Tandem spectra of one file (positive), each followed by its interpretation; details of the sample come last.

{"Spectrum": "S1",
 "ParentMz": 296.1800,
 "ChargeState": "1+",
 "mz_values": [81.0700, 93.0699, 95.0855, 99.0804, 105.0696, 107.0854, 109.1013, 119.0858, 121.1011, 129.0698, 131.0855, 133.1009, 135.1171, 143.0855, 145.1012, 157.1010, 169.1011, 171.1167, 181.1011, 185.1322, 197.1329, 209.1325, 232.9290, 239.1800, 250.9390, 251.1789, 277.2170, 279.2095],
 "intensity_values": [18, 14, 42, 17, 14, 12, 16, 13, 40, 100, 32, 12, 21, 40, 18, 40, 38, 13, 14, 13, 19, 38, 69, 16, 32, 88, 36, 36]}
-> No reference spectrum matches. No formula scored well. By mass alone: 145.1012 C11H13+, 135.1171 C10H15+, 133.1009 C10H13+, 131.0855 C10H11+, 121.1011 C9H13+, 119.0858 C9H11+, 109.1013 C8H13+, 107.0854 C8H11+, 105.0696 C8H9+, 99.0804 C6H11O+, 95.0855 C7H11+, 93.0699 C7H9+, 81.0700 C6H9+. RT = 4.3 min

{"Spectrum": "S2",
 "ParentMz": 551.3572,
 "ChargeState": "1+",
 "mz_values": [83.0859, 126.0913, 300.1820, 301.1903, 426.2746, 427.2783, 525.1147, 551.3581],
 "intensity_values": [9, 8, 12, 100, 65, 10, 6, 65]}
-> Ion formula probably C32H47N4O4+. RT = 4.3 min.
Peak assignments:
  551.3581 precursor
  426.2746 C25H36N3O3+ loss of C7H11NO
  301.1903 C18H25N2O2+
  126.0913 C7H12NO+
  83.0859 C6H11+

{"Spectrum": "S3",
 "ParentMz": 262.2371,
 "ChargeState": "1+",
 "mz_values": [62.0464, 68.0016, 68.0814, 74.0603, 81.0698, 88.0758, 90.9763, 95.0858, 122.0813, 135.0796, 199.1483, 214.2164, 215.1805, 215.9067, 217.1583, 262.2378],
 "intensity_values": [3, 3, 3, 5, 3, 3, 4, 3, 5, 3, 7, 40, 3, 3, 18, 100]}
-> Ion formula probably C14H32NO3+. RT = 4.4 min.
Peak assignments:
  262.2378 precursor
  214.2164 C13H28NO+ loss of CH4O2
  122.0813 C4H12NO3+ loss of C10H20
  95.0858 C7H11+ loss of C7H21NO3
  88.0758 C4H10NO+ loss of C10H22O2
  81.0698 C6H9+ loss of C8H23NO3
  74.0603 C3H8NO+ loss of C11H24O2

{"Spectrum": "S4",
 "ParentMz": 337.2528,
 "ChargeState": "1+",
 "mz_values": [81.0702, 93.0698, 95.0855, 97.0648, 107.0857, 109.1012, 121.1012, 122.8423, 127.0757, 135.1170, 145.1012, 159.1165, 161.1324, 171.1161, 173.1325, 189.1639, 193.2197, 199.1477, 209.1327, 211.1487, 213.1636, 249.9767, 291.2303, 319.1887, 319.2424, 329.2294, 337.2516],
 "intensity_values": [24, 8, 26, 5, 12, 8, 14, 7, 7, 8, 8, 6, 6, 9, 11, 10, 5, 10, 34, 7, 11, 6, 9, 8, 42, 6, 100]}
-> Ion formula probably C24H33O+. This scan alone may not settle the call. RT = 4.4 min.
Peak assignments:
  337.2516 precursor
  319.2424 C24H31+ loss of H2O
  213.1636 C16H21+ loss of C8H12O
  211.1487 C16H19+ loss of C8H14O
  209.1327 C16H17+ loss of C8H16O
  199.1477 C15H19+ loss of C9H14O
  189.1639 C14H21+ loss of C10H12O
  173.1325 C13H17+ loss of C11H16O
  171.1161 C13H15+ loss of C11H18O
  161.1324 C12H17+ loss of C12H16O
  159.1165 C12H15+ loss of C12H18O
  145.1012 C11H13+ loss of C13H20O
  135.1170 C10H15+
  121.1012 C9H13+
  109.1012 C8H13+
  107.0857 C8H11+
  97.0648 C6H9O+
  95.0855 C7H11+
  93.0698 C7H9+
  81.0702 C6H9+

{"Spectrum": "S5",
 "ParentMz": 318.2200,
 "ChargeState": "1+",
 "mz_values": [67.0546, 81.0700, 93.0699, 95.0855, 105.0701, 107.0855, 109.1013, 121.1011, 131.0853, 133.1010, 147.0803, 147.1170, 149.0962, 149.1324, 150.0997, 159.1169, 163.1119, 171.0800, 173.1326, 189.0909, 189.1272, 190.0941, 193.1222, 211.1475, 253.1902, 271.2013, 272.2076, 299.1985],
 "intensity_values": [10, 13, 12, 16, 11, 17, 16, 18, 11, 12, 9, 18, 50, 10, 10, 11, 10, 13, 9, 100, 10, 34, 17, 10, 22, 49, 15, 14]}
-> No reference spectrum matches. No formula scored well. By mass alone: 173.1326 C13H17+, 159.1169 C12H15+, 149.1324 C11H17+, 147.1170 C11H15+, 133.1010 C10H13+, 131.0853 C10H11+, 121.1011 C9H13+, 109.1013 C8H13+, 107.0855 C8H11+, 105.0701 C8H9+, 95.0855 C7H11+, 93.0699 C7H9+, 81.0700 C6H9+, 67.0546 C5H7+. RT = 4.4 min

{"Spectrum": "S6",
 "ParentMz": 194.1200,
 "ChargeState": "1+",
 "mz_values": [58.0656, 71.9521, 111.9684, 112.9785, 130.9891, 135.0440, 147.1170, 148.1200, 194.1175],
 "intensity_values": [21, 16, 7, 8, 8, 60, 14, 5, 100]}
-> C11H16NO2+; most likely C11H15NO2 as [M+H]+. No structure assigned. RT = 4.4 min.
Peak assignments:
  194.1175 precursor
  135.0440 C8H7O2+ loss of C3H9N
  58.0656 C3H8N+ loss of C8H8O2

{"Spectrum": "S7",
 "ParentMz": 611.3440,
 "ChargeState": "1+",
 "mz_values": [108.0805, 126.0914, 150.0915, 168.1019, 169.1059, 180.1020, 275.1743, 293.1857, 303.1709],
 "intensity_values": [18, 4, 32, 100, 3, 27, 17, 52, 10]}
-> Ion formula probably C33H47N4O7+. Likely class: Tetrapyrroles and derivatives. RT = 4.5 min.
Peak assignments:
  303.1709 C17H23N2O3+
  293.1857 C16H25N2O3+
  180.1020 C10H14NO2+
  168.1019 C9H14NO2+
  150.0915 C9H12NO+
  108.0805 C7H10N+

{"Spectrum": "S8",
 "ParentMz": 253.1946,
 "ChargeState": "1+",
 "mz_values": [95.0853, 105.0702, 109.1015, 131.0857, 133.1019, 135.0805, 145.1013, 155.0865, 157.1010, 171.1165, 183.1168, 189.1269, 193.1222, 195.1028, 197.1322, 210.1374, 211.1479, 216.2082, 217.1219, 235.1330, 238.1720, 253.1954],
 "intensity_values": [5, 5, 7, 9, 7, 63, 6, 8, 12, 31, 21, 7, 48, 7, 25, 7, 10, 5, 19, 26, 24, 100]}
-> Composition C19H25+; not identified further. This scan alone may not settle the call. RT = 4.6 min

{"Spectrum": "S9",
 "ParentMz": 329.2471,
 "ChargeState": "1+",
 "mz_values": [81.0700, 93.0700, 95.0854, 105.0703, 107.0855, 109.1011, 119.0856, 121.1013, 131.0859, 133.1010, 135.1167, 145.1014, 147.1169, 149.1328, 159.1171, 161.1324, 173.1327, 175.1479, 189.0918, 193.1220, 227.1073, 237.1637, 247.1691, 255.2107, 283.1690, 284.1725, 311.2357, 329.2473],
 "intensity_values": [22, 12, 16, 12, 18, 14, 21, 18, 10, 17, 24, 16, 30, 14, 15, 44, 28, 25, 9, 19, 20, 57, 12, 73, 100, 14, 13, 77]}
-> Composition C22H33O2+; not identified further. Likely class: Steroids and steroid derivatives. This scan alone may not settle the call. RT = 4.6 min.
Peak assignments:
  329.2473 precursor
  255.2107 C19H27+ loss of C3H6O2
  247.1691 C16H23O2+ loss of C6H10
  193.1220 C12H17O2+ loss of C10H16
  189.0918 C12H13O2+ loss of C10H20
  175.1479 C13H19+ loss of C9H14O2
  173.1327 C13H17+ loss of C9H16O2
  161.1324 C12H17+ loss of C10H16O2
  159.1171 C12H15+ loss of C10H18O2
  149.1328 C11H17+ loss of C11H16O2
  147.1169 C11H15+ loss of C11H18O2
  145.1014 C11H13+ loss of C11H20O2
  135.1167 C10H15+ loss of C12H18O2
  133.1010 C10H13+ loss of C12H20O2
  131.0859 C10H11+ loss of C12H22O2
  121.1013 C9H13+
  119.0856 C9H11+
  109.1011 C8H13+
  107.0855 C8H11+
  105.0703 C8H9+
  95.0854 C7H11+
  93.0700 C7H9+
  81.0700 C6H9+

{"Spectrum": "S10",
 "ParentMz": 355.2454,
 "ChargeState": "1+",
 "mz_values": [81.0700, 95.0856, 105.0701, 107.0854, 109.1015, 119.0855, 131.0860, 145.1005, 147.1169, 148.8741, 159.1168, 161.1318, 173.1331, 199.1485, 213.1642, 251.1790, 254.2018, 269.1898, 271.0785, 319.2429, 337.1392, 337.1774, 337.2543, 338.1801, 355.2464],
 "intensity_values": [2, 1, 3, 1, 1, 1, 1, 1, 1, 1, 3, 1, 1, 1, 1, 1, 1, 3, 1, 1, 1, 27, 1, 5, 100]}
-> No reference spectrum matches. No formula scored well. By mass alone: 159.1168 C12H15+, 105.0701 C8H9+, 81.0700 C6H9+. RT = 4.6 min

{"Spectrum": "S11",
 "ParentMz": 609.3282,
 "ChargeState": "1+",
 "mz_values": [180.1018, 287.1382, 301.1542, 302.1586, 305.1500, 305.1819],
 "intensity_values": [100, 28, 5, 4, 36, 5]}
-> Ion formula probably C33H45N4O7+. RT = 4.6 min.
Peak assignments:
  305.1819 C12H25N4O5+
  305.1500 C16H21N2O4+
  301.1542 C17H21N2O3+
  287.1382 C16H19N2O3+
  180.1018 C10H14NO2+

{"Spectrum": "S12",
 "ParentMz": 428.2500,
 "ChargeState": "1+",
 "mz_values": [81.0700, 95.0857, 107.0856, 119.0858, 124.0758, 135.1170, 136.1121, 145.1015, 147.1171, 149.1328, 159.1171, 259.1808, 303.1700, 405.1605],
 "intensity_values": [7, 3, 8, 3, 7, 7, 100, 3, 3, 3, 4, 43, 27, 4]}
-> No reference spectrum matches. No formula scored well. By mass alone: 136.1121 C9H14N+, 135.1170 C10H15+, 124.0758 C7H10NO+, 107.0856 C8H11+, 81.0700 C6H9+. RT = 4.6 min

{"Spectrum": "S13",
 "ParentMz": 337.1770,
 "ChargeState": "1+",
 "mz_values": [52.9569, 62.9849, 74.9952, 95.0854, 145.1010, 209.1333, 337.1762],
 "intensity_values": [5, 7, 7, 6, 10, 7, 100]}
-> Ion formula probably C20H26NaO3+. RT = 4.6 min.
Peak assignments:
  337.1762 precursor
  209.1333 C16H17+ loss of C4H9NaO3
  145.1010 C11H13+ loss of C9H13NaO3
  95.0854 C7H11+
  62.9849 C2NaO+

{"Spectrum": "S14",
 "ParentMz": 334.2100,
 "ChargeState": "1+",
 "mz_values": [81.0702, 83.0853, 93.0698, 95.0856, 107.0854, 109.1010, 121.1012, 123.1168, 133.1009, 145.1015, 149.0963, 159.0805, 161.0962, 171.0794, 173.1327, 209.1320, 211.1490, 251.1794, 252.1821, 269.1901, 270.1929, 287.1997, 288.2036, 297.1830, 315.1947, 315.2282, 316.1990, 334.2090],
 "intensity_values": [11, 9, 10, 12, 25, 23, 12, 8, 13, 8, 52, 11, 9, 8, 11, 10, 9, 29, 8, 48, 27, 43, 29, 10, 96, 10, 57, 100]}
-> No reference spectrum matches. No formula scored well. Neutral losses: H2O to 316.1990. By mass alone: 149.0963 C10H13O+, 133.1009 C10H13+, 123.1168 C9H15+, 121.1012 C9H13+, 109.1010 C8H13+, 107.0854 C8H11+, 95.0856 C7H11+, 93.0698 C7H9+, 83.0853 C6H11+, 81.0702 C6H9+. RT = 4.6 min

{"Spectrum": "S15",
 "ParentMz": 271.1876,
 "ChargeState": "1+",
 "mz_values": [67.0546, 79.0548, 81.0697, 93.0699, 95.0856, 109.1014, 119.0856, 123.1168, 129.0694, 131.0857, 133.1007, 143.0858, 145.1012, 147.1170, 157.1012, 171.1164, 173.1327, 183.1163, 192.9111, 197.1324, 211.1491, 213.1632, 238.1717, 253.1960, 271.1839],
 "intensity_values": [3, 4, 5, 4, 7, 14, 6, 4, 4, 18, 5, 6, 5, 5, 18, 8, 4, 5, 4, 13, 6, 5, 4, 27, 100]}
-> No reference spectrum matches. No formula scored well. By mass alone: 67.0546 C5H7+. RT = 4.7 min

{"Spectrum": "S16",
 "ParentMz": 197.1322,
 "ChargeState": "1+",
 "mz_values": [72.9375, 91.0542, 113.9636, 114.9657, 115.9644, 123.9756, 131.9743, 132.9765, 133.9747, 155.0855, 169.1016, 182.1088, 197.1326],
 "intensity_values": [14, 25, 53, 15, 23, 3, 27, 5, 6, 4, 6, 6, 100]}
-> Ion formula probably C15H17+. This scan alone may not settle the call. Some main peaks are unassigned, so the spectrum may be mixed. RT = 4.7 min

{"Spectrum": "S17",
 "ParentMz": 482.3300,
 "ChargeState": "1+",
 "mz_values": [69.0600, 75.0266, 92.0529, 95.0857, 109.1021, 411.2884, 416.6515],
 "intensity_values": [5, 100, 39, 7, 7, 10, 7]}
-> [M+H]+ of C27H47NO4S; a weak lead is CSCCNC(=O)CCC(C)C1CCC2C3C(O)C(O)C4CC(O)CCC4(C)C3CCC12C or something close to it. RT = 4.7 min.
Peak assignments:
  109.1021 C8H13+
  95.0857 C7H11+
  92.0529 C3H10NS+
  75.0266 C3H7S+
Structure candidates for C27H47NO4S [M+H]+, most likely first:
  41% CSCCNC(=O)CCC(C)C1CCC2C3C(O)C(O)C4CC(O)CCC4(C)C3CCC12C
  23% CSCCNC(=O)CCC(C)C1CCC2C3C(O)CC4CC(O)CCC4(C)C3CC(O)C12C
  36% none of these

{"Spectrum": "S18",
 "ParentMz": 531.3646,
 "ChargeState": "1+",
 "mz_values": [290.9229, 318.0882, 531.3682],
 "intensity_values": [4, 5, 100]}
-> Ion formula probably C30H52NaO6+. This scan alone may not settle the call. RT = 4.7 min

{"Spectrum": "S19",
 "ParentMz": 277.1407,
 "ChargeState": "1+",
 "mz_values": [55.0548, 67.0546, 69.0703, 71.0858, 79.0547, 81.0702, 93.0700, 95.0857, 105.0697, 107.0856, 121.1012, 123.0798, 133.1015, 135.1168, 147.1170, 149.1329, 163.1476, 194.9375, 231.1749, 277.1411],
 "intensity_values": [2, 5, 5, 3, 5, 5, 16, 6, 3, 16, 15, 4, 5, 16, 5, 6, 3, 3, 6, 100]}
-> C14H22NaO4+; most likely C14H22O4 as [M+Na]+. No structure assigned. RT = 4.8 min.
Peak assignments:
  277.1411 precursor
  163.1476 C12H19+ loss of C2H3NaO4
  149.1329 C11H17+ loss of C3H5NaO4
  147.1170 C11H15+ loss of C3H7NaO4
  135.1168 C10H15+ loss of C4H7NaO4
  133.1015 C10H13+ loss of C4H9NaO4
  123.0798 C8H11O+ loss of C6H11NaO3
  121.1012 C9H13+ loss of C5H9NaO4
  107.0856 C8H11+ loss of C6H11NaO4
  105.0697 C8H9+ loss of C6H13NaO4
  95.0857 C7H11+ loss of C7H11NaO4
  93.0700 C7H9+ loss of C7H13NaO4
  81.0702 C6H9+ loss of C8H13NaO4
  79.0547 C6H7+ loss of C8H15NaO4
  71.0858 C5H11+
  69.0703 C5H9+
  67.0546 C5H7+
  55.0548 C4H7+

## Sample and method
Source: Rattus norvegicus
Mass spectrometer: Q Exactive
Preparation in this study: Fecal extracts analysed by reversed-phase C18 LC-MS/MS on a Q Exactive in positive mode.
Study design: Fecal metabolomics of rats on a control or prebiotic diet, housed under normal light-dark cycles (NLD) or chronic disruption of rhythms (CDR), with sleep disruption (SD) or home cage (HC) conditions. The study asks how diet and circadian disruption change the gut metabolome.
This injection: treatment: control diet; setting: chronic disruption of rhythms; material: feces
Project: ONR Primary - Rat - fecal
Keywords: ONR, Stool, metabolomics, sleep, GNPS
